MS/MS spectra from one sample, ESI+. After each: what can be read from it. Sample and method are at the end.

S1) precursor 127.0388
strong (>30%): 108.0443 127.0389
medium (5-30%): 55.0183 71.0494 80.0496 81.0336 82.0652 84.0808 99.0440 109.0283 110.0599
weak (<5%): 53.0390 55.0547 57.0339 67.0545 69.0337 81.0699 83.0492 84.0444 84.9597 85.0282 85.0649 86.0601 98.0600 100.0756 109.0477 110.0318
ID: Losses from the precursor: H2O to 109.0283, CO to 99.0440, CH2O2 to 81.0336. By mass alone: 109.0283 C6H5O2+, 99.0440 C5H7O2+, 81.0336 C5H5O+, 71.0494 C4H7O+, 69.0337 C4H5O+, 57.0339 C3H5O+, 55.0547 C4H7+, 55.0183 C3H3O+. RT 1.8 min.

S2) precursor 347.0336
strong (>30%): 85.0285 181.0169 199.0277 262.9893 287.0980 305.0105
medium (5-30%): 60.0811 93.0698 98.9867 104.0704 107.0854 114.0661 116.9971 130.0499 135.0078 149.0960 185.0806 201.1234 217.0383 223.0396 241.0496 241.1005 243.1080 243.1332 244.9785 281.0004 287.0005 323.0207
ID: By mass alone: 130.0499 C5H8NO3+, 114.0661 C4H8N3O+, 107.0854 C8H11+, 104.0704 C4H10NO2+, 93.0698 C7H9+, 85.0285 C4H5O2+, 60.0811 C3H10N+. Often a marker: 85.0285 (the acylcarnitine marker); isomers are possible. RT 1.8 min.

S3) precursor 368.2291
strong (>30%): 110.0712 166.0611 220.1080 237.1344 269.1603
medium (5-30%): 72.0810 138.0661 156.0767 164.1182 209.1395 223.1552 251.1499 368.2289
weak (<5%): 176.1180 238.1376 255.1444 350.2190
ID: [M+H]+ of C17H29N5O4; a weak lead is CC(C)CC(NC(=O)C(Cc1cnc[nH]1)NC(=O)C(N)C(C)C)C(=O)O or something close to it. Class: Polypeptides. Estimated probability 0.52. RT 1.8 min.
Ranked candidates for C17H29N5O4 [M+H]+: CCC(C)C(NC(=O)C(Cc1cnc[nH]1)NC(=O)C(N)C(C)C)C(=O)O, p=0.12; CC(C)CC(NC(=O)C(Cc1cnc[nH]1)NC(=O)C(N)C(C)C)C(=O)O, p=0.12; not listed, p=0.76
Assigned peaks: 72.0810 C4H10N+; 110.0712 C5H8N3+; 138.0661 C6H8N3O+; 156.0767 C6H10N3O2+; 164.1182 C9H14N3+; 166.0611 C7H8N3O2+; 176.1180 C10H14N3+; 209.1395 C10H17N4O+; 220.1080 C11H14N3O2+; 223.1552 C11H19N4O+; 237.1344 C11H17N4O2+; 251.1499 C12H19N4O2+; 255.1444 C11H19N4O3+; 269.1603 C12H21N4O3+; 350.2190 C17H28N5O3+; 368.2289 precursor

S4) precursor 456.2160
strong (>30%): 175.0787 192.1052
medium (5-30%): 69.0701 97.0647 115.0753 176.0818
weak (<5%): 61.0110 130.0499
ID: Tentative formulas, best first: C21H34N3O6S+, score 0.61. If right, neutral C21H33N3O6S, [M+H]+. Assuming C21H34N3O6S+: assigned ions: 192.1052 C8H18NO2S+, 175.0787 C8H15O2S+, 130.0499 C5H8NO3+, 115.0753 C6H11O2+, 97.0647 C6H9O+, 69.0701 C5H9+, 61.0110 C2H5S+. RT 1.9 min.

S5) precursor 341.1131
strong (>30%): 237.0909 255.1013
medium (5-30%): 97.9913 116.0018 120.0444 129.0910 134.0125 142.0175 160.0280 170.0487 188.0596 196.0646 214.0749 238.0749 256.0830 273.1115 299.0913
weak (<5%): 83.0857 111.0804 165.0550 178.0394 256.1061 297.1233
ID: Reads as metal adduct ion. Estimated probability 0.54. RT 1.8 min.

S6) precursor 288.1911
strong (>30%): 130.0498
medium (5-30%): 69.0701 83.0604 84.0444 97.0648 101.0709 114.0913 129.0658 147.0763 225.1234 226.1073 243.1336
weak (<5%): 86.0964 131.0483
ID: Probably FA 8:1 amide of glutamine, C13H22N2O4, as [M+NH4]+. Estimated probability 0.80. RT 1.8 min.
Assigned peaks: 69.0701 C5H9+; 83.0604 C4H7N2+; 84.0444 C4H6NO+; 97.0648 C6H9O+; 101.0709 C4H9N2O+; 114.0913 C6H12NO+; 129.0658 C5H9N2O2+; 130.0498 C5H8NO3+; 147.0763 C5H11N2O3+; 225.1234 C11H17N2O3+; 243.1336 C11H19N2O4+

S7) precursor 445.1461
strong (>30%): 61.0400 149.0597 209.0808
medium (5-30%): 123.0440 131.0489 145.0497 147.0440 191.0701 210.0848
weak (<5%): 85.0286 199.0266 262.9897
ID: Tentative formulas, best first: C18H25N2O11+, score 0.15. By mass alone: 145.0497 C6H9O4+, 123.0440 C7H7O2+. RT 1.8 min.

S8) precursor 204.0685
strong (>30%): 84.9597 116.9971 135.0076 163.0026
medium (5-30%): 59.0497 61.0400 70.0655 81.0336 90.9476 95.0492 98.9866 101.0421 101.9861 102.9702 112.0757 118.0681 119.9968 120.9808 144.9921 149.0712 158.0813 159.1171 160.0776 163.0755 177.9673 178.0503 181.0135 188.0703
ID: Composition C8H14NO3S+; not identified further. This scan alone may not settle the call. Some main peaks are unassigned, so the spectrum may be mixed. RT 1.8 min.

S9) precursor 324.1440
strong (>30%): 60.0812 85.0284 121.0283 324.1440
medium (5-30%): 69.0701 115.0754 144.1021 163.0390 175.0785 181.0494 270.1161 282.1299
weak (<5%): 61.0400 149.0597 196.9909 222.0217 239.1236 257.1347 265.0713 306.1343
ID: Ion formula probably C16H22NO6+. Estimated probability 0.88. RT 1.8 min.
Assigned peaks: 60.0812 C3H10N+; 69.0701 C5H9+; 85.0284 C4H5O2+; 115.0754 C6H11O2+; 121.0283 C7H5O2+; 144.1021 C7H14NO2+; 163.0390 C9H7O3+; 181.0494 C9H9O4+; 265.0713 C13H13O6+; 324.1440 precursor

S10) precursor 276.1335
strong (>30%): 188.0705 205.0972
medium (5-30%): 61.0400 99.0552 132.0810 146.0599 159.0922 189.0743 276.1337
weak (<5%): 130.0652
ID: Likely Alanyl-tryptophan, CC(N)C(=O)NC(Cc1c[nH]c2ccccc12)C(=O)O or a close isomer (C14H17N3O3, [M+H]+). Class: Carboxylic acids and derivatives. Estimated probability 0.73. RT 1.8 min.
Ranked candidates for C14H17N3O3 [M+H]+: Alanyl-tryptophan, CC(N)C(=O)NC(Cc1c[nH]c2ccccc12)C(=O)O, p=0.73; not listed, p=0.27
Assigned peaks: 99.0552 C4H7N2O+; 130.0652 C9H8N+; 132.0810 C9H10N+; 146.0599 C9H8NO+; 159.0922 C10H11N2+; 188.0705 C11H10NO2+; 205.0972 C11H13N2O2+; 276.1337 precursor

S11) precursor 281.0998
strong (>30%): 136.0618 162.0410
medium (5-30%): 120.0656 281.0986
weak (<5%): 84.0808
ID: [M+H]+ of C10H12N6O4; best candidate, uncertain: 3-hydroxy-2-(7H-purin-6-ylcarbamoylamino)butanoic acid, CC(O)C(NC(=O)Nc1ncnc2nc[nH]c12)C(=O)O. Estimated probability 0.66. RT 1.9 min.
Ranked candidates for C10H12N6O4 [M+H]+: 3-hydroxy-2-(7H-purin-6-ylcarbamoylamino)butanoic acid, CC(O)C(NC(=O)Nc1ncnc2nc[nH]c12)C(=O)O, p=0.66; not listed, p=0.34
Assigned peaks: 120.0656 C4H10NO3+; 136.0618 C5H6N5+; 162.0410 C6H4N5O+; 281.0986 precursor

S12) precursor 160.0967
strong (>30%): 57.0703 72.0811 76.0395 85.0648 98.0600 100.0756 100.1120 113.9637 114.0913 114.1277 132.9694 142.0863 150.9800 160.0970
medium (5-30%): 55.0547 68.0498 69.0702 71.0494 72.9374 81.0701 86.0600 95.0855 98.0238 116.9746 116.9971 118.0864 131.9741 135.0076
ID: Likely formula C7H13NO3 ([M+H]+, ion C7H14NO3+). Estimated probability 0.98. RT 1.8 min.
Ranked candidates for C7H13NO3 [M+H]+: Gly-C5:0, CCCCC(=O)NCC(=O)O, p=0.04; Isovalerylglycine, CC(C)CC(=O)NCC(=O)O, p=0.04; 2-methylbutyrylglycine, CCC(C)C(=O)NCC(=O)O, p=0.03; not listed, p=0.89
Assigned peaks: 55.0547 C4H7+; 57.0703 C4H9+; 68.0498 C4H6N+; 69.0702 C5H9+; 71.0494 C4H7O+; 72.0811 C4H10N+; 76.0395 C2H6NO2+; 81.0701 C6H9+; 85.0648 C5H9O+; 86.0600 C4H8NO+; 98.0238 C4H4NO2+; 98.0600 C5H8NO+; 100.0756 C5H10NO+; 114.0913 C6H12NO+; 118.0864 C5H12NO2+; 142.0863 C7H12NO2+; 160.0970 precursor

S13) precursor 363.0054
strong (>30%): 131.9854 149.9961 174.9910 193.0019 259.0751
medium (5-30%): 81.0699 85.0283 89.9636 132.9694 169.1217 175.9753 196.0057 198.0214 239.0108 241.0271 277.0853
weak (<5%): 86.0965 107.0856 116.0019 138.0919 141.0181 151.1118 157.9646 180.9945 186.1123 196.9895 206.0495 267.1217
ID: By mass alone: 85.0283 C4H5O2+, 81.0699 C6H9+. RT 1.8 min.

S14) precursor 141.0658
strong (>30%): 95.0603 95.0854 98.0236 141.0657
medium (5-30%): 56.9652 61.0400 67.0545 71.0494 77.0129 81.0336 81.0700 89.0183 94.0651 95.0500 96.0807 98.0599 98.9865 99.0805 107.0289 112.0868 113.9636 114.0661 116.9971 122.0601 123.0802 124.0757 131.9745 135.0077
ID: Likely formula C6H8N2O2 ([M+H]+, ion C6H9N2O2+). Estimated probability 0.89. RT 1.8 min.
Assigned peaks: 67.0545 C5H7+; 71.0494 C4H7O+; 77.0129 C4HN2+; 81.0336 C5H5O+; 95.0603 C5H7N2+; 98.0236 C4H4NO2+; 98.0599 C5H8NO+; 141.0657 precursor

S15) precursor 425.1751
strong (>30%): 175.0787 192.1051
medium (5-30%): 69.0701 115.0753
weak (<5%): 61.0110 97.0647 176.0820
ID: By mass alone: 115.0753 C6H11O2+, 69.0701 C5H9+. RT 1.9 min.

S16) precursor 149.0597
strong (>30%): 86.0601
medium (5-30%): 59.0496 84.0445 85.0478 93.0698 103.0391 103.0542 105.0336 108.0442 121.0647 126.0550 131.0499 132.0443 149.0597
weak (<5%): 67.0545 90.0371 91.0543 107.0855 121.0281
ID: Composition C9H9O2+; not identified further. Some main peaks are unassigned, so the spectrum may be mixed. RT 1.8 min.

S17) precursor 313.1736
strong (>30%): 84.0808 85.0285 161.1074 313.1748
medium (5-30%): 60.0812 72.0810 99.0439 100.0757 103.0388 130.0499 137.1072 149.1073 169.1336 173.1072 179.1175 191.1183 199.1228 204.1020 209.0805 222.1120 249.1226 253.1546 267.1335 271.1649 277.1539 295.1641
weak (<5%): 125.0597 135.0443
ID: Ion formula probably C15H25N2O5+. Estimated probability 0.67. RT 1.8 min.
Ranked candidates for C15H24N2O5 [M+H]+: CC(=O)Nc1cc(C)c(C)cc1NCC(O)C(O)C(O)CO (in silico), p=0.13; not listed, p=0.87
Assigned peaks: 60.0812 C3H10N+; 72.0810 C4H10N+; 84.0808 C5H10N+; 85.0285 C4H5O2+; 99.0439 C5H7O2+; 100.0757 C5H10NO+; 103.0388 C4H7O3+; 125.0597 C7H9O2+; 130.0499 C5H8NO3+; 135.0443 C8H7O2+; 137.1072 C8H13N2+; 149.1073 C9H13N2+; 161.1074 C10H13N2+; 169.1336 C9H17N2O+; 179.1175 C10H15N2O+; 191.1183 C11H15N2O+; 199.1228 C13H15N2+; 204.1020 C12H14NO2+; 209.0805 C11H13O4+; 222.1120 C12H16NO3+; 249.1226 C13H17N2O3+; 253.1546 C13H21N2O3+; 267.1335 C13H19N2O4+; 271.1649 C13H23N2O4+; 277.1539 C15H21N2O3+; 295.1641 C15H23N2O4+; 313.1748 precursor

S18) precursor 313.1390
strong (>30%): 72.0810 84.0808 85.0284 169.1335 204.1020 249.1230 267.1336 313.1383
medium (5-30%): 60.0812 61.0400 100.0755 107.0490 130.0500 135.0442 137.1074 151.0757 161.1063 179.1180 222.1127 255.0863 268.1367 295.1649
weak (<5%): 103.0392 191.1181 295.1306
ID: Ion formula probably C14H21N2O6+. This scan alone may not settle the call. Estimated probability 0.76. RT 1.8 min.
Assigned peaks: 60.0812 C3H10N+; 72.0810 C4H10N+; 84.0808 C5H10N+; 85.0284 C4H5O2+; 100.0755 C5H10NO+; 107.0490 C7H7O+; 130.0500 C5H8NO3+; 135.0442 C8H7O2+; 137.1074 C8H13N2+; 151.0757 C9H11O2+; 161.1063 C10H13N2+; 169.1335 C9H17N2O+; 179.1180 C10H15N2O+; 204.1020 C12H14NO2+; 222.1127 C12H16NO3+; 249.1230 C13H17N2O3+; 255.0863 C12H15O6+; 267.1336 C13H19N2O4+; 313.1383 precursor

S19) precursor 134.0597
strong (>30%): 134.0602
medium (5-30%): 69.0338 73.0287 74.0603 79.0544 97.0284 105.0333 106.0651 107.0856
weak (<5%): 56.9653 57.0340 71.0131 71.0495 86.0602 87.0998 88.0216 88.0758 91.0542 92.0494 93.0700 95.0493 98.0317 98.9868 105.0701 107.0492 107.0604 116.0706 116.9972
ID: Likely formula C8H7NO ([M+H]+, ion C8H8NO+). Estimated probability 0.80. RT 1.9 min.
Ranked candidates for C8H7NO [M+H]+: 2-Oxindole, O=C1Cc2ccccc2N1, p=0.19; 3-hydroxyindole, Oc1c[nH]c2ccccc12, p=0.13; Mandelonitrile, N#CC(O)c1ccccc1, p=0.07; 5-hydroxyindole, Oc1ccc2[nH]ccc2c1, p=0.03; not listed, p=0.58
Assigned peaks: 57.0340 C3H5O+; 69.0338 C4H5O+; 79.0544 C6H7+; 91.0542 C7H7+; 92.0494 C6H6N+; 95.0493 C6H7O+; 105.0333 C7H5O+; 106.0651 C7H8N+; 107.0492 C7H7O+; 134.0602 precursor

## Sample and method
Species: Homo sapiens
Instrument: Q Exactive
Method: C18 RP-UHPLC, positive mode, Q Exactive
Material: urine
Clinical group: no diabetes, overweight
Dataset: IIN - Seed Urine Data
